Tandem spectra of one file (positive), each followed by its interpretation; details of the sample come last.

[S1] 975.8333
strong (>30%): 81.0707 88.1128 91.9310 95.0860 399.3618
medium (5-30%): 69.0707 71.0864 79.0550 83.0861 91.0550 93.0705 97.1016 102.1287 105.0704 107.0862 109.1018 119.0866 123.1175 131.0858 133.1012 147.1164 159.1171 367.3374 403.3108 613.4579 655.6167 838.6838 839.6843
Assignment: Small ions: 131.0858 C10H11+, 123.1175 C9H15+, 119.0866 C9H11+, 109.1018 C8H13+, 107.0862 C8H11+, 105.0704 C8H9+, 102.1287 C6H16N+, 97.1016 C7H13+, 95.0860 C7H11+, 93.0705 C7H9+, 91.0550 C7H7+, 88.1128 C5H14N+, 83.0861 C6H11+, 81.0707 C6H9+, 79.0550 C6H7+, 71.0864 C5H11+, 69.0707 C5H9+. Retention time: 14.7 min.

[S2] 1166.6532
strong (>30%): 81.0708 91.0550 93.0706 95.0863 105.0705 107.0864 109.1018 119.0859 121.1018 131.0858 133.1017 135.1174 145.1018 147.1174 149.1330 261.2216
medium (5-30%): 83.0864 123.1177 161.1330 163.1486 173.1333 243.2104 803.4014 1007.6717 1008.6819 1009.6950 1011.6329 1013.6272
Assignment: Small ions: 173.1333 C13H17+, 163.1486 C12H19+, 161.1330 C12H17+, 149.1330 C11H17+, 147.1174 C11H15+, 145.1018 C11H13+, 135.1174 C10H15+, 133.1017 C10H13+, 131.0858 C10H11+, 123.1177 C9H15+, 121.1018 C9H13+, 119.0859 C9H11+, 109.1018 C8H13+, 107.0864 C8H11+, 105.0705 C8H9+, 95.0863 C7H11+, 93.0706 C7H9+, 91.0550 C7H7+, 83.0864 C6H11+, 81.0708 C6H9+. Commonly read as 91.0550 (benzyl or tropylium), though other structures fit. Retention time: 13.6 min.

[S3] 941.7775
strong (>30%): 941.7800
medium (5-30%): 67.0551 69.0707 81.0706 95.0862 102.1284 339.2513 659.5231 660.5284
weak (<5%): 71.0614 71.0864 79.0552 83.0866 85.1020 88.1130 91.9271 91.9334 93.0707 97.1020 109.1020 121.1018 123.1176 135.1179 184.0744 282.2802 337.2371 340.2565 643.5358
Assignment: Ion formula probably C57H106NaO8+. Retention time: 15.0 min.
Fragment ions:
941.7800 C57H106NaO8+ (precursor)
659.5231 C39H72NaO6+
643.5358 C41H71O5+
339.2513 C18H36NaO4+
135.1179 C10H15+
123.1176 C9H15+
121.1018 C9H13+
109.1020 C8H13+
97.1020 C7H13+
95.0862 C7H11+
93.0707 C7H9+
85.1020 C6H13+
83.0866 C6H11+
81.0706 C6H9+
79.0552 C6H7+
71.0864 C5H11+
69.0707 C5H9+
67.0551 C5H7+

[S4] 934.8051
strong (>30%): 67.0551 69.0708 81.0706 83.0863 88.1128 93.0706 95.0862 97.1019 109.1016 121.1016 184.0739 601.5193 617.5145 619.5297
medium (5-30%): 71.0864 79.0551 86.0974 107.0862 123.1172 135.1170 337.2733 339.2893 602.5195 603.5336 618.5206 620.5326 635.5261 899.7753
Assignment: Neutral losses: H2O + NH3 to 899.7753. Small ions: 135.1170 C10H15+, 123.1172 C9H15+, 121.1016 C9H13+, 109.1016 C8H13+, 107.0862 C8H11+, 97.1019 C7H13+, 95.0862 C7H11+, 93.0706 C7H9+, 88.1128 C5H14N+, 86.0974 C5H12N+, 83.0863 C6H11+, 81.0706 C6H9+, 79.0551 C6H7+, 71.0864 C5H11+, 69.0708 C5H9+, 67.0551 C5H7+. Retention time: 14.6 min.

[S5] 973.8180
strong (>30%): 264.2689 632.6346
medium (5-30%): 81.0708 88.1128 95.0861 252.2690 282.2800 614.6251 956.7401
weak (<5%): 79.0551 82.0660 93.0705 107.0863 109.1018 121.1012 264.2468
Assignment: Tentatively the lipid HexCer 53:6;O2 (C59H105NO8, [M+NH4]+). Retention time: 14.3 min.
Fragment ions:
632.6346 C42H82NO2+
614.6251 C42H80NO+
282.2800 C18H36NO+
264.2689 C18H34N+
252.2690 C17H34N+
95.0861 C7H11+
88.1128 C5H14N+
82.0660 C5H8N+
81.0708 C6H9+
79.0551 C6H7+

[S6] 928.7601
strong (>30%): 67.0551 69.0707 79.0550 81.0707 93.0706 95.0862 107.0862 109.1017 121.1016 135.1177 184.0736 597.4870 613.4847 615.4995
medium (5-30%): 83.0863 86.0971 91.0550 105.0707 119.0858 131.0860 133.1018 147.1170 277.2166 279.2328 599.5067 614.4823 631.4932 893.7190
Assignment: Small ions: 135.1177 C10H15+, 133.1018 C10H13+, 131.0860 C10H11+, 121.1016 C9H13+, 119.0858 C9H11+, 109.1017 C8H13+, 107.0862 C8H11+, 105.0707 C8H9+, 95.0862 C7H11+, 93.0706 C7H9+, 91.0550 C7H7+, 86.0971 C5H12N+, 83.0863 C6H11+, 81.0707 C6H9+, 79.0550 C6H7+, 69.0707 C5H9+, 67.0551 C5H7+. Commonly read as 91.0550 (benzyl or tropylium), though other structures fit. Retention time: 13.7 min.

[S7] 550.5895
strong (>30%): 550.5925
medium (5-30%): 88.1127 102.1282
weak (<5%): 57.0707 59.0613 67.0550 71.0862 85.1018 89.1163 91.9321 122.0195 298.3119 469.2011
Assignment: Ion formula probably C37H76NO+. This spectrum alone may not be enough to confirm it. Retention time: 16.0 min.
Fragment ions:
550.5925 C37H76NO+ (precursor)
298.3119 C19H40NO+
102.1282 C6H16N+
88.1127 C5H14N+
85.1018 C6H13+
71.0862 C5H11+
67.0550 C5H7+
57.0707 C4H9+

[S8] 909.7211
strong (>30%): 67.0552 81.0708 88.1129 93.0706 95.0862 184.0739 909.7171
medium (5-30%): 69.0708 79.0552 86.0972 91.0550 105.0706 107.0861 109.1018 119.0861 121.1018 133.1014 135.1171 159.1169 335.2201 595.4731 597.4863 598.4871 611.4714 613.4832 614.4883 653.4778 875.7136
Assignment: Small ions: 135.1171 C10H15+, 133.1014 C10H13+, 121.1018 C9H13+, 119.0861 C9H11+, 109.1018 C8H13+, 107.0861 C8H11+, 105.0706 C8H9+, 95.0862 C7H11+, 93.0706 C7H9+, 91.0550 C7H7+, 88.1129 C5H14N+, 86.0972 C5H12N+, 81.0708 C6H9+, 79.0552 C6H7+, 69.0708 C5H9+, 67.0552 C5H7+. Retention time: 14.2 min.

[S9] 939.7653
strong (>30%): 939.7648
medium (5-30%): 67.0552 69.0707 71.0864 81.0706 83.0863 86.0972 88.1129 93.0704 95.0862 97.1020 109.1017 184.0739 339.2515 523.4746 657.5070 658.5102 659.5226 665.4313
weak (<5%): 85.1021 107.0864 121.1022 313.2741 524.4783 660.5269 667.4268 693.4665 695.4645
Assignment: Small ions: 121.1022 C9H13+, 109.1017 C8H13+, 107.0864 C8H11+, 97.1020 C7H13+, 95.0862 C7H11+, 93.0704 C7H9+, 88.1129 C5H14N+, 86.0972 C5H12N+, 85.1021 C6H13+, 83.0863 C6H11+, 81.0706 C6H9+, 71.0864 C5H11+, 69.0707 C5H9+, 67.0552 C5H7+. Retention time: 14.6 min.

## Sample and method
Species: Homo sapiens
Acquired on: Q-Exactive
Preparation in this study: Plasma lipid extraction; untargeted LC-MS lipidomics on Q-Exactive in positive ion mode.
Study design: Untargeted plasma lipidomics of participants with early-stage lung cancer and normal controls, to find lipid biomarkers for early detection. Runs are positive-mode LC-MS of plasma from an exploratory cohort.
Method: positive mode LC-MS, Q-Exactive
Material: plasma
Clinical group: early-stage lung cancer
Study: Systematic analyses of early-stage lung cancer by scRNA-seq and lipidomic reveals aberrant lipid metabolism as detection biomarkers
